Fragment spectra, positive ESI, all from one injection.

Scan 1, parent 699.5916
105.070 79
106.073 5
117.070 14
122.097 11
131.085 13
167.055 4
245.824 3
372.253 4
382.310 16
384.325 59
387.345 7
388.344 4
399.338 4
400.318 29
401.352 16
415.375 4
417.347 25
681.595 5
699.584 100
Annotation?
Fragments with one fitting formula: 122.097 C8H12N+, 117.070 C9H9+, 105.070 C8H9+. Formula: undetermined. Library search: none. RT 26.2 min.

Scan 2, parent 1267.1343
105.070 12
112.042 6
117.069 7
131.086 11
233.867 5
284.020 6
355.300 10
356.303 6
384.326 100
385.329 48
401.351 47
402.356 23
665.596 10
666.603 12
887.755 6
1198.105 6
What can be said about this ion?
Fragments with one fitting formula: 131.086 C10H11+, 105.070 C8H9+. Formula: undetermined. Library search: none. RT 27.0 min.

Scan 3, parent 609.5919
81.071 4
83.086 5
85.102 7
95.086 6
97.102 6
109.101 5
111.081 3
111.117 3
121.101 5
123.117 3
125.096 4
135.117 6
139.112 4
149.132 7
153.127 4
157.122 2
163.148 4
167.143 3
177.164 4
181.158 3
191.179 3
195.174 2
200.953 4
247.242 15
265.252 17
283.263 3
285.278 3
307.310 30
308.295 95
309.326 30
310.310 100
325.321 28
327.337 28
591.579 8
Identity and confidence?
Composition C38H77N2O3+; not identified further. RT 27.1 min.

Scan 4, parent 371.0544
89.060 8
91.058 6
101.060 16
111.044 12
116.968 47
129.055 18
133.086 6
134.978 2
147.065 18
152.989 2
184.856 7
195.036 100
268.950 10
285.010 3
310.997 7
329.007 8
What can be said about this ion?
Reads as metal adduct ion. RT 27.1 min.

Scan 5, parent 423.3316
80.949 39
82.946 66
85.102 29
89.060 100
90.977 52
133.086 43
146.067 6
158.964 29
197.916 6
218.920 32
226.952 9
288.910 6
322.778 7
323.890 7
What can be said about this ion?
Tentative composition C22H47O7+. Another ion of the same compound would help confirm this. Much of the strong signal is not assigned to this ion. RT 27.1 min.

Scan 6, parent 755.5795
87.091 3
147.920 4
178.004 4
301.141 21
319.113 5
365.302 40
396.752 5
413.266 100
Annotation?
Candidate ion formulas, none certain: C42H79N2O9+ (74% of fragment height). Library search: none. RT 27.4 min.

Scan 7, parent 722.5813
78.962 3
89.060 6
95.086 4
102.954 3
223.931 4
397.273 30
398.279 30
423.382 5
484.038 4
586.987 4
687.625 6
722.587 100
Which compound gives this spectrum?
Fragments with one fitting formula: 95.086 C7H11+, 89.060 C4H9O2+. Formula: undetermined. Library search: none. RT 27.5 min.

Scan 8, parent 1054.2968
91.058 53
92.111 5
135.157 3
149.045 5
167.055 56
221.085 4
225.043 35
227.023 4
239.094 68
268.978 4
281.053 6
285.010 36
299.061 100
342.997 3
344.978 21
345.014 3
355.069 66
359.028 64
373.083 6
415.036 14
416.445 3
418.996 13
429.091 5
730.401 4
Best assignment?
Reads as siloxane background ion. RT 27.6 min.

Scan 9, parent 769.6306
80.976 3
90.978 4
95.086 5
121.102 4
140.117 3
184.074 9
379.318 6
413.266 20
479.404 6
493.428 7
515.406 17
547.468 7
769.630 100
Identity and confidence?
Fragments with one fitting formula: 121.102 C9H13+, 95.086 C7H11+. Formula: undetermined. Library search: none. RT 27.9 min.

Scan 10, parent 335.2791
83.086 7 [C6H11+]
85.102 43 [C6H13+]
89.060 100
99.117 3
107.071 6 [C4H11O3+]
133.086 35
149.023 10
151.097 4 [C6H15O4+ loss of C12H24O]
177.112 6
195.123 17 [C8H19O5+ loss of C10H20]
Which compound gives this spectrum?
[M+H]+ of C18H38O5; a weak lead is 2-[2-[2-(2-decoxyethoxy)ethoxy]ethoxy]ethanol, CCCCCCCCCCOCCOCCOCCOCCO or something close to it. Likely class: Organooxygen compounds. RT 28.9 min.
Structure candidates for C18H38O5 [M+H]+, most likely first: 2-[2-[2-(2-decoxyethoxy)ethoxy]ethoxy]ethanol, CCCCCCCCCCOCCOCCOCCOCCO, p=33%; 2-[2-[2-[2-(3-methylnonoxy)ethoxy]ethoxy]ethoxy]ethanol, CCCCCCC(C)CCOCCOCCOCCOCCO, p=6%; 2-[2-[2-[2-(2-methylnonoxy)ethoxy]ethoxy]ethoxy]ethanol, CCCCCCCC(C)COCCOCCOCCOCCO, p=3%; other, p=58%

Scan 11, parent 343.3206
81.071 43 [C6H9+]
83.086 60 [C6H11+]
85.102 45 [C6H13+]
93.070 24 [C7H9+]
95.086 56 [C7H11+]
97.065 28 [C6H9O+]
97.102 60 [C7H13+]
105.034 10
107.086 33 [C8H11+]
109.101 37 [C8H13+]
111.081 27 [C7H11O+]
111.117 26 [C8H15+]
115.076 16 [C6H11O2+]
121.101 51 [C9H13+]
123.117 26 [C9H15+]
125.096 31 [C8H13O+]
125.132 9 [C9H17+]
129.091 12 [C7H13O2+]
135.117 59 [C10H15+]
137.132 13 [C10H17+]
139.112 31 [C9H15O+]
149.132 51 [C11H17+ loss of C10H26O3]
151.148 9 [C11H19+ loss of C10H24O3]
153.127 30 [C10H17O+ loss of C11H26O2]
157.122 9
163.075 14
163.148 47 [C12H19+ loss of C9H24O3]
167.143 19 [C11H19O+ loss of C10H24O2]
171.137 9
177.163 29
181.158 17
191.179 21
195.175 13
209.190 13
247.242 100
265.252 63
Identity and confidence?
Likely formula C21H42O3 ([M+H]+, ion C21H43O3+). Likely class: Fatty Acyls. RT 29.4 min.

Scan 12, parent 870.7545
79.055 18 [C6H7+]
81.071 56 [C6H9+]
83.086 20 [C6H11+]
85.102 5 [C6H13+]
93.070 25 [C7H9+]
95.086 61 [C7H11+]
97.102 8 [C7H13+]
105.071 5 [C8H9+]
107.086 24 [C8H11+]
109.102 33 [C8H13+]
119.086 4 [C9H11+]
121.101 33 [C9H13+]
123.117 8 [C9H15+]
131.085 5 [C10H11+]
133.101 16 [C10H13+]
135.117 38 [C10H15+]
137.132 5 [C10H17+]
149.133 17 [C11H17+]
159.115 4
175.148 5
200.952 24
203.003 4
233.226 7
238.085 4
243.208 4
251.236 16
261.221 15
265.879 4
296.085 4
544.751 4
575.502 51
585.487 100
599.498 7
What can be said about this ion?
Composition C55H100NO6+; not identified further. Likely class: Glycerolipids. RT 29.5 min.

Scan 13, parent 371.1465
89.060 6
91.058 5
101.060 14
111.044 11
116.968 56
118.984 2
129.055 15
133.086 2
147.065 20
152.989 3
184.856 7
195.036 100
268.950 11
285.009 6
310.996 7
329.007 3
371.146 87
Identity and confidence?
Reads as metal adduct ion. RT 29.6 min.

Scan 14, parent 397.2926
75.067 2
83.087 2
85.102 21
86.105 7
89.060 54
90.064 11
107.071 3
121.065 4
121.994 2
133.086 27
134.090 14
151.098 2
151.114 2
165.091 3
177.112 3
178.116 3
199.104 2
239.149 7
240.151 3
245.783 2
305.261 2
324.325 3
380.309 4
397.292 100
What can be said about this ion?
Fragments with one fitting formula: 133.086 C6H13O3+, 121.065 C8H9O+, 89.060 C4H9O2+, 85.102 C6H13+. Formula: undetermined. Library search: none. RT 29.9 min.

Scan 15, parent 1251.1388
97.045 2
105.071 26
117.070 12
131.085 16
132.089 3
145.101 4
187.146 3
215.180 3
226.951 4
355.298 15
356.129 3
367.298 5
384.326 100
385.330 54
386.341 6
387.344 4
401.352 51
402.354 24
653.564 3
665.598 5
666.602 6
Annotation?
Fragments with one fitting formula: 117.070 C9H9+, 105.071 C8H9+. Formula: undetermined. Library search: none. RT 30.1 min.

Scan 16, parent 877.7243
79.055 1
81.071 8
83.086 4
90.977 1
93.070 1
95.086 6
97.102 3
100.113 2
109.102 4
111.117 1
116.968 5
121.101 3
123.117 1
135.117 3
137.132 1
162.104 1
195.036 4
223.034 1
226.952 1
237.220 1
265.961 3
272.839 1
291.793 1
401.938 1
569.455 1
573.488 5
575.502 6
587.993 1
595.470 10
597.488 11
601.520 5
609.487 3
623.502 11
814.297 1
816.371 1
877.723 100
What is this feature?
Fragments with one fitting formula: 135.117 C10H15+, 123.117 C9H15+, 121.101 C9H13+, 111.117 C8H15+, 109.102 C8H13+, 100.113 C6H14N+, 97.102 C7H13+, 95.086 C7H11+, 93.070 C7H9+, 83.086 C6H11+, 81.071 C6H9+, 79.055 C6H7+. Formula: undetermined. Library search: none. RT 30.3 min.

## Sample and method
Sample origin: Homo sapiens
Instrument: Exactive (Thermo Scientific)
Run details: material: hepatoma cells; extract: chloroform/methanol; strain: HepG2; treatment: untreated control
Dataset: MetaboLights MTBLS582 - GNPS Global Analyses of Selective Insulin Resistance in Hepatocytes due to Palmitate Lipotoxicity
